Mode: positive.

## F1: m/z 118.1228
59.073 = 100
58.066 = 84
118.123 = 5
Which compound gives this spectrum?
C6H16NO+; most likely C6H15NO as [M+H]+. No structure assigned. RT 84 s.
Ranked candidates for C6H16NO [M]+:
2-methylcholine, CC(O)C[N+](C)(C)C: 0.12
3-hydroxypropyl(trimethyl)azanium, C[N+](C)(C)CCCO: 0.04
not listed: 0.84
Assigned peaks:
118.123 C6H16NO+ precursor
58.066 C3H8N+

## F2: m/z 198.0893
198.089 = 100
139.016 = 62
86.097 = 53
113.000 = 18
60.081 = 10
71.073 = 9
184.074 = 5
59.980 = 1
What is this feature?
Composition C6H17NO4P+; not identified further. RT 84 s.
Ranked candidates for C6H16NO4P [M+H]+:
2-[hydroxy(methoxy)phosphoryl]oxyethyl-trimethylazanium, COP(=O)([O-])OCC[N+](C)(C)C: 0.30
not listed: 0.70
Assigned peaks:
198.089 C6H17NO4P+ precursor
184.074 C5H15NO4P+
139.016 C3H8O4P+
113.000 CH6O4P+
86.097 C5H12N+
60.081 C3H10N+

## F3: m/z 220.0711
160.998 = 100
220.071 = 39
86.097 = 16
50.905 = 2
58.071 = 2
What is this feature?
C6H16NNaO4P+; most likely C6H16NO4P as [M+Na]+. No structure assigned. RT 84 s.
Ranked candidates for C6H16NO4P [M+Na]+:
2-[hydroxy(methoxy)phosphoryl]oxyethyl-trimethylazanium, COP(=O)([O-])OCC[N+](C)(C)C: 0.24
not listed: 0.76
Assigned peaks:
220.071 C6H16NNaO4P+ precursor
160.998 C3H7NaO4P+
86.097 C5H12N+

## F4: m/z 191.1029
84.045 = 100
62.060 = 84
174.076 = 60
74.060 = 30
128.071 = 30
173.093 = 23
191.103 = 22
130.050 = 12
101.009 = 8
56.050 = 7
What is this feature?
[M+H]+ of C7H14N2O4; best candidate, uncertain: n5-(2-hydroxyethyl)-l-glutamine, NC(CCC(=O)NCCO)C(=O)O. Likely class: Carboxylic acids and derivatives. RT 87 s.
Ranked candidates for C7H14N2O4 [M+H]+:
n5-(2-hydroxyethyl)-l-glutamine, NC(CCC(=O)NCCO)C(=O)O: 0.63
2-amino-5-(2-aminoethoxy)-5-oxopentanoic acid, NCCOC(=O)CCC(N)C(=O)O: 0.12
not listed: 0.25
Assigned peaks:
191.103 C7H15N2O4+ precursor
174.076 C7H12NO4+
173.093 C7H13N2O3+
130.050 C5H8NO3+
128.071 C6H10NO2+
84.045 C4H6NO+
74.060 C3H8NO+
62.060 C2H8NO+
56.050 C3H6N+

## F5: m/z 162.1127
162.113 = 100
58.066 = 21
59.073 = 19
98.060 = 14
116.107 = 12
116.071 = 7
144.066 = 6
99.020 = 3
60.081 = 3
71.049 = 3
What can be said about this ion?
Composition C7H16NO3+; not identified further. This scan alone may not settle the call. RT 87 s.
Assigned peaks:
162.113 C7H16NO3+ precursor
116.107 C6H14NO+
116.071 C5H10NO2+
98.060 C5H8NO+
71.049 C4H7O+
60.081 C3H10N+
58.066 C3H8N+

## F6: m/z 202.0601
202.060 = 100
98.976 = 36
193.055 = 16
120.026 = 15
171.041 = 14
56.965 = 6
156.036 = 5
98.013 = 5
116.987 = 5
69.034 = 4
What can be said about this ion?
Fragments with one fitting formula: 69.034 C4H5O+. RT 89 s.

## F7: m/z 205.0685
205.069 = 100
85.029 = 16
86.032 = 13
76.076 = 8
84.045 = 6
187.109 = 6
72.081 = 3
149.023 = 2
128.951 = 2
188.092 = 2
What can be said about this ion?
Composition C6H14NaO6+; not identified further. Another ion of the same compound would help confirm this. RT 92 s.

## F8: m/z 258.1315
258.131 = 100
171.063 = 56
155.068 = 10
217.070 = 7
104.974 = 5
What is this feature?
Composition C10H21NNaO5+; not identified further. This scan alone may not settle the call. RT 92 s.
Assigned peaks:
258.131 C10H21NNaO5+ precursor
171.063 C6H12NaO4+
155.068 C6H12NaO3+

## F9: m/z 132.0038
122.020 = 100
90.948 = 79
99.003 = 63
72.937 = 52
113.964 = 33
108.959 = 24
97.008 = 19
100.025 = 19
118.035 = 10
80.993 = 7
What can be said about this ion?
Likely inorganic or metal-containing ion. RT 96 s.

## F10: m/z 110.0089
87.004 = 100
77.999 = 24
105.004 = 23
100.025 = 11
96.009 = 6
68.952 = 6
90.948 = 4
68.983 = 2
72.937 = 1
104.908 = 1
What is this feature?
Reads as magnesium adduct ion (MgC3H4NO2+). RT 98 s.

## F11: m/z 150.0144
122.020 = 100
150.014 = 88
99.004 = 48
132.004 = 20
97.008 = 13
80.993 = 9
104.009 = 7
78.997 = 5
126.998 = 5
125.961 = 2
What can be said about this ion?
Precursor loses H2O to 132.004, CO to 122.020. RT 110 s.

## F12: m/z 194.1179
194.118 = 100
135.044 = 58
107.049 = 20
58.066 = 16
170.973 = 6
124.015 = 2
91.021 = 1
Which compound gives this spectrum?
[M]+ of C11H16NO2; a weak lead is (4-carboxyphenyl)methyl-trimethylazanium, C[N+](C)(C)Cc1ccc(C(=O)O)cc1 or something close to it. RT 111 s.
Ranked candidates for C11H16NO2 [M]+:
(4-carboxyphenyl)methyl-trimethylazanium, C[N+](C)(C)Cc1ccc(C(=O)O)cc1: 0.34
(3-carboxyphenyl)methyl-trimethylazanium, C[N+](C)(C)Cc1cccc(C(=O)O)c1: 0.06
not listed: 0.60
Assigned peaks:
194.118 C11H16NO2+ precursor
135.044 C8H7O2+
107.049 C7H7O+
58.066 C3H8N+

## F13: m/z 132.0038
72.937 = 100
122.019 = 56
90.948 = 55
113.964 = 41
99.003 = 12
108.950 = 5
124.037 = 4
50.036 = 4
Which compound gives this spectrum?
Likely inorganic or metal-containing ion. RT 119 s.

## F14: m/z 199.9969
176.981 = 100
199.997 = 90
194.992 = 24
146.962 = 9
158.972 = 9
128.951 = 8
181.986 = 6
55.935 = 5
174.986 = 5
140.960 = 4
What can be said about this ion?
Likely inorganic or metal-containing ion. RT 125 s.

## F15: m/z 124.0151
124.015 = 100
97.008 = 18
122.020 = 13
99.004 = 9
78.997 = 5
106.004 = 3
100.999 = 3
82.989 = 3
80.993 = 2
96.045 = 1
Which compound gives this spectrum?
Precursor loses H2O to 106.004. RT 127 s.

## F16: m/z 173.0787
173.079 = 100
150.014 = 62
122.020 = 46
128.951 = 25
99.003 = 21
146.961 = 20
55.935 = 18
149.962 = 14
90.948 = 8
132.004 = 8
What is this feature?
Best ion formula, uncertain: C6H14NaO4+. The call may need more than this one scan. Some main peaks are unassigned, so the spectrum may be mixed. RT 129 s.

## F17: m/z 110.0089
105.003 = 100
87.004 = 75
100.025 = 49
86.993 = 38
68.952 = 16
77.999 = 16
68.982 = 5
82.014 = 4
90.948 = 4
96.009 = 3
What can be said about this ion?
Reads as magnesium adduct ion (MgC3H4NO2+). RT 130 s.

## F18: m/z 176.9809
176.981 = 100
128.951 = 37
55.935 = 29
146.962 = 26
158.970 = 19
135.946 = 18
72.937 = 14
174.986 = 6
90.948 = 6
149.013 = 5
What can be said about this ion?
Likely inorganic or metal-containing ion. RT 131 s.

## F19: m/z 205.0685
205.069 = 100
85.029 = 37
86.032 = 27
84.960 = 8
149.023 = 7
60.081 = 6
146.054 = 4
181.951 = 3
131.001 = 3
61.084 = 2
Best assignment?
[M+Na]+ of C6H14O6; probably Mannitol, OCC(O)C(O)C(O)C(O)CO or a near isomer. RT 133 s.

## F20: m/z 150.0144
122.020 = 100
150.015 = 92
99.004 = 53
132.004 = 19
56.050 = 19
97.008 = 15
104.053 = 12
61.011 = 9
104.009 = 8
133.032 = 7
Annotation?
Precursor loses H2O to 132.004, CO to 122.020. RT 135 s.

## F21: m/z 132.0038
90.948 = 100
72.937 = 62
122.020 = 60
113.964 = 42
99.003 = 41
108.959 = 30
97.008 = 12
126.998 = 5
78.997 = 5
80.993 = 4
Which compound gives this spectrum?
Likely inorganic or metal-containing ion. RT 151 s.

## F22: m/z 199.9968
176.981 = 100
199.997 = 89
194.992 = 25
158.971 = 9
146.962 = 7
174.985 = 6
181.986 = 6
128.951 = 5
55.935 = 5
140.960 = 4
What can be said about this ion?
Likely inorganic or metal-containing ion. RT 158 s.

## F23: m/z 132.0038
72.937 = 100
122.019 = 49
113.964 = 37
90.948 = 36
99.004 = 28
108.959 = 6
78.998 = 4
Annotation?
Likely inorganic or metal-containing ion. RT 175 s.

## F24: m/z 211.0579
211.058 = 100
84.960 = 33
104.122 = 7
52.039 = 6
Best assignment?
Composition C8H12NaO5+; not identified further. Another ion of the same compound would help confirm this. RT 177 s.

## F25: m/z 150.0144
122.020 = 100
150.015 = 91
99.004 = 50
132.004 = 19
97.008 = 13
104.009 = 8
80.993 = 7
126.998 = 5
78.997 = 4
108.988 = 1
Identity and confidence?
Precursor loses H2O to 132.004, CO to 122.020. RT 184 s.

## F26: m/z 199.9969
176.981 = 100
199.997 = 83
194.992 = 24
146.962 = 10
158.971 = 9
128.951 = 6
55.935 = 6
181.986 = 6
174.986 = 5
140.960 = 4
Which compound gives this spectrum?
Likely inorganic or metal-containing ion. RT 192 s.

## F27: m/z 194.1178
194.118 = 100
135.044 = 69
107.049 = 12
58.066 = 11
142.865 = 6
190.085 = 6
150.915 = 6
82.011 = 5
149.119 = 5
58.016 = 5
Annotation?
C11H16NO2+; most likely C11H16NO2 as [M]+. No structure assigned. RT 199 s.
Ranked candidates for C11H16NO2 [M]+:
(4-carboxyphenyl)methyl-trimethylazanium, C[N+](C)(C)Cc1ccc(C(=O)O)cc1: 0.51
(3-carboxyphenyl)methyl-trimethylazanium, C[N+](C)(C)Cc1cccc(C(=O)O)c1: 0.06
not listed: 0.43
Assigned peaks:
194.118 C11H16NO2+ precursor
135.044 C8H7O2+
107.049 C7H7O+
58.066 C3H8N+

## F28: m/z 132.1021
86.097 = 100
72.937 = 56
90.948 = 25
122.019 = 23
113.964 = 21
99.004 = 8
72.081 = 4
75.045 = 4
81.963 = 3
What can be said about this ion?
C6H14NO2+; most likely C6H13NO2 as [M+H]+. No structure assigned. Some main peaks are unassigned, so the spectrum may be mixed. RT 208 s.

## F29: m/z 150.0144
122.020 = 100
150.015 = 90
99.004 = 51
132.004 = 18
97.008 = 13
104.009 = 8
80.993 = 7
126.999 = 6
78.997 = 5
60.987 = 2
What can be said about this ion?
Precursor loses H2O to 132.004, CO to 122.020. RT 209 s.

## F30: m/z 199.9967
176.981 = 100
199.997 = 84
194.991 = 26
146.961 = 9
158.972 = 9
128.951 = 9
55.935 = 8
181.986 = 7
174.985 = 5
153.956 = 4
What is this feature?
Likely inorganic or metal-containing ion. RT 225 s.

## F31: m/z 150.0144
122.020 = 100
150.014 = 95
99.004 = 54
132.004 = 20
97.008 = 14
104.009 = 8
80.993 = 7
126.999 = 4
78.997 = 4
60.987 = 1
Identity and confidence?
Precursor loses H2O to 132.004, CO to 122.020. RT 234 s.

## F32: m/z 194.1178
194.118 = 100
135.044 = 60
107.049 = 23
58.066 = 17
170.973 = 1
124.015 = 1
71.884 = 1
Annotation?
C11H16NO2+; most likely C11H16NO2 as [M]+. No structure assigned. RT 250 s.
Ranked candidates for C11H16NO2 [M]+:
(4-carboxyphenyl)methyl-trimethylazanium, C[N+](C)(C)Cc1ccc(C(=O)O)cc1: 0.52
(3-carboxyphenyl)methyl-trimethylazanium, C[N+](C)(C)Cc1cccc(C(=O)O)c1: 0.06
not listed: 0.42
Assigned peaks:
194.118 C11H16NO2+ precursor
135.044 C8H7O2+
107.049 C7H7O+
58.066 C3H8N+

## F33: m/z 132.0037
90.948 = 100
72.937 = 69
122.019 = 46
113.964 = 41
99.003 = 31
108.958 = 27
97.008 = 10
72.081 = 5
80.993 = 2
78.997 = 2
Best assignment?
Likely inorganic or metal-containing ion. RT 254 s.

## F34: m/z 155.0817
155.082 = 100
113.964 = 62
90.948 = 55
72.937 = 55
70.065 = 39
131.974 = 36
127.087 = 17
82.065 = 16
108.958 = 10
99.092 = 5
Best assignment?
Composition C7H11N2O2+; not identified further. Some main peaks are unassigned, so the spectrum may be mixed. RT 255 s.

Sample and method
Species: Camellia sinensis
MS platform: Thermo Q-Exactive Focus
Sample: material: dark tea leaves
Study: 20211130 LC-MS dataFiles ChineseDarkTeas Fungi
